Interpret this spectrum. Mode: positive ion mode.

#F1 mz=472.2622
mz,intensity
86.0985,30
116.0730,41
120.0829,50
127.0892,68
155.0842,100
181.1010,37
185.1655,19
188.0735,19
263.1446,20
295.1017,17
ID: Low-mass fragments fit 116.0730 C5H10NO2+, 86.0985 C5H12N+. RT = 238 s

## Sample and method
Source given for the study: food fermentation metagenome
Acquired on: maXis
Study design: Untargeted LC-MS/MS metabolomics of commercial and homemade fermented beverages and related liquid foods (beer, wine, kombucha, spirits, kefir and others) from the Global FoodOmics project. Samples differ by product type and there is no experimental intervention.
Preparation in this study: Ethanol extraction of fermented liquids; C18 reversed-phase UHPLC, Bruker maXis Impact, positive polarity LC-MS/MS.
Method: C18 RP-UHPLC, positive mode, maXis Impact
Setting: beverage
Extract: ethanol
Material: Beer
Food ontology: complex
Study: GFOP - Food - Plate3 fermentedLQ
